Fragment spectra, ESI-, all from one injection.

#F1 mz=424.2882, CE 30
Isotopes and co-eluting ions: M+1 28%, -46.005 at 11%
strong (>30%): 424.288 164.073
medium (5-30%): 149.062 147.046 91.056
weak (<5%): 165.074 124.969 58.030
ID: Unassigned. RT 856 s.

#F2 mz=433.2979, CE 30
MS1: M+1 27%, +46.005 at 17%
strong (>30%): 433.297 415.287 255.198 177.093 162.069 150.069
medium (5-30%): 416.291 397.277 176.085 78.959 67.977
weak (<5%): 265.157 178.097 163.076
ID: Tentative composition C26H41O5-. This scan alone may not settle the call. Confidence 0.81. RT 838 s.
Peak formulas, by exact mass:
  150.069: C9H10O2-•
  162.069: C10H10O2-•
  163.076: C10H11O2-
  177.093: C11H13O2-
  415.287: C26H39O4- loss of H2O
  433.297: precursor

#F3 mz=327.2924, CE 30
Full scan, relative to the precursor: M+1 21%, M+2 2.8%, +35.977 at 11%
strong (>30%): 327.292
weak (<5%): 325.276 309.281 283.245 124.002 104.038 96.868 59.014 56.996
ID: Precursor loses H2O to 309.281. RT 873 s.

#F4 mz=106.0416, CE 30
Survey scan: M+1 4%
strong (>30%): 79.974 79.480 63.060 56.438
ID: Tentative composition C5H4N3-. This scan alone may not settle the call. Some main peaks are unassigned, so the spectrum may be mixed. RT 945 s.

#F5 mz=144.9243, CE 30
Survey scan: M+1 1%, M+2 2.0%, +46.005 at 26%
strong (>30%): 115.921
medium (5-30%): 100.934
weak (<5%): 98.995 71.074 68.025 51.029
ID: Likely inorganic or metal-containing ion. This scan alone may not settle the call. Confidence 0.70. RT 859 s.

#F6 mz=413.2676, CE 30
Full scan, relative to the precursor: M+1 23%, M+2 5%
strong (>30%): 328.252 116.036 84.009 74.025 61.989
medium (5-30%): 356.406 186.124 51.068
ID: No annotation. RT 817 s.

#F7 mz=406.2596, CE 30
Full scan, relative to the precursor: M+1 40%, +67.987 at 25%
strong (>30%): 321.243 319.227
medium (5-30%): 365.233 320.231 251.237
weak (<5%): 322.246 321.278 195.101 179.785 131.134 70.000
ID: Tentative composition C21H37NNaO5-. This ion alone may not settle the call. Confidence 0.59. RT 837 s.
Peak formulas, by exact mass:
  251.237: C17H31O-
  319.227: C20H31O3- loss of CH6NNaO2
  321.243: C20H33O3- loss of CH4NNaO2
  365.233: C21H33O5- loss of H4NNa

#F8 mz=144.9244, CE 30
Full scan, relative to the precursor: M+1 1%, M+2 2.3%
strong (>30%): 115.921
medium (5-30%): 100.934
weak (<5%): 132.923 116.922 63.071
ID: Likely inorganic or metal-containing ion. Confidence 0.80. RT 921 s.

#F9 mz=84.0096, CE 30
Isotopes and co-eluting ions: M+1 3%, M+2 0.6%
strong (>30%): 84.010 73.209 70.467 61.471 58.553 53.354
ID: Tentative composition C3H2NO2-. Possibly formed in the source. Some main peaks are unassigned, so the spectrum may be mixed. RT 882 s.

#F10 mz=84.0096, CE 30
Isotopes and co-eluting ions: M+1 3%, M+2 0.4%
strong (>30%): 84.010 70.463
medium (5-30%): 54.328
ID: Tentative composition C3H2NO2-. Possibly formed in the source. RT 913 s.

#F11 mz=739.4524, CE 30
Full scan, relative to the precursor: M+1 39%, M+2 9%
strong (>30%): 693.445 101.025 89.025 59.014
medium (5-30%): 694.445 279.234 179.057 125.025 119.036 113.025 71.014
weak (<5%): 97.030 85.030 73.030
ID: Precursor loses CH2O2 to 693.445. RT 852 s.

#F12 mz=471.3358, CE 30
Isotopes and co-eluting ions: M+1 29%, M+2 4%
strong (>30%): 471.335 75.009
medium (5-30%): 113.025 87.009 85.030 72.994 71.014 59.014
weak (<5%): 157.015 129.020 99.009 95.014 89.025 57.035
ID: Tentative formulas, best first: C27H43N4O3- (92% of fragment height). RT 887 s.

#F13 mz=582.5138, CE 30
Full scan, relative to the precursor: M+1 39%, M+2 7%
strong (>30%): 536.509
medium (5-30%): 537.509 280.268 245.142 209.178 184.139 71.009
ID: The ion is C35H68NO5-. This scan alone may not settle the call. RT 863 s.

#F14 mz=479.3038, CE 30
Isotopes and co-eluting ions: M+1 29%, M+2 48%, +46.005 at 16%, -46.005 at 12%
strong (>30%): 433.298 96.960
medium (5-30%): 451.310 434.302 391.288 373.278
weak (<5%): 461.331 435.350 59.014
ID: Precursor loses CH2O2 to 433.298. Tentative formulas, best first: C24H47O7S- (80% of fragment height). RT 829 s.

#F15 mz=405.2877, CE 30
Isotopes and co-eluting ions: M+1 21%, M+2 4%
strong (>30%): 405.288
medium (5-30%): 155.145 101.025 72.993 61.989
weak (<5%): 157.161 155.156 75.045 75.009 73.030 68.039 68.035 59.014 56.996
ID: Tentative formulas, best first: C22H37N4O3- (58% of fragment height). Assuming C22H37N4O3-: main product ions: 157.161 C10H21O-, 155.156 C9H19N2-, 101.025 C4H5O3-, 75.045 C3H7O2-, 75.009 C2H3O3-, 73.030 C3H5O2-, 72.993 C2HO3-, 59.014 C2H3O2-. RT 832 s.

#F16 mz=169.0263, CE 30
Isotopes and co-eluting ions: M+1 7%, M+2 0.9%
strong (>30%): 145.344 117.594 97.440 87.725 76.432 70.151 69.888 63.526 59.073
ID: The ion is C6H5N2O4-. This scan alone may not settle the call. Some main peaks are unassigned, so the spectrum may be mixed. RT 959 s.

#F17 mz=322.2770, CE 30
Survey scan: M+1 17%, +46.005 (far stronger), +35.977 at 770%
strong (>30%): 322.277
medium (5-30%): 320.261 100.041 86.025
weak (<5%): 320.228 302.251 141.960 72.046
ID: No confident match or formula. RT 842 s.

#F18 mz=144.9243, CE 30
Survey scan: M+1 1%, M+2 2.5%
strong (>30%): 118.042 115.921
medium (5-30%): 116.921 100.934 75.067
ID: Likely inorganic or metal-containing ion. This scan alone may not settle the call. Confidence 0.74. RT 952 s.

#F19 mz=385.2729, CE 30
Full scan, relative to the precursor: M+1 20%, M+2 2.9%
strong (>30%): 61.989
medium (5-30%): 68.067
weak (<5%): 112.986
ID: Tentative composition C20H37N2O5-. This scan alone may not settle the call. Confidence 0.74. RT 841 s.

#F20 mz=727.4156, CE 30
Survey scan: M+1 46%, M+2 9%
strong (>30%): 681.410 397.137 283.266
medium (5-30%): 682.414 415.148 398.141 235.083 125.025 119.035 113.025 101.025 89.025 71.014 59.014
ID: The ion is C34H63O16-. RT 837 s.

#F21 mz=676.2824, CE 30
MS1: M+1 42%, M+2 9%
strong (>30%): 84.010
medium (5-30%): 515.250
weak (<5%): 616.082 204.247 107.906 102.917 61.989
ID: Tentative formulas, best first: C30H46NO16- (67% of fragment height). Assuming C30H46NO16-: main product ions: 515.250 C25H39O11-, 84.010 C3H2NO2-. RT 906 s.

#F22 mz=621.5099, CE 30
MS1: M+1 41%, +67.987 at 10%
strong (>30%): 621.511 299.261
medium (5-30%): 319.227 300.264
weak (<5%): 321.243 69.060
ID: The ion is C36H70NaO6-. This ion alone may not settle the call. RT 836 s.

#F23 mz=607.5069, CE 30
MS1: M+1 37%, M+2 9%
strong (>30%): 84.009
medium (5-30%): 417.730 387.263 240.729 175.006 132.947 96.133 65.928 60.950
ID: Tentative formulas, best first: C36H67N2O5- (23% of fragment height). RT 1017 s.

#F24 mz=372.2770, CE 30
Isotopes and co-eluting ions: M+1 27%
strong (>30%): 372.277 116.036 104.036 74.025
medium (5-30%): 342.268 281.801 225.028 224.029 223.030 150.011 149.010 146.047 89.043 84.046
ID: Tentative formulas, best first: C20H38NO5- (42% of fragment height). RT 817 s.

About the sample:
MS platform: Thermo Scientific Q Exactive Plus
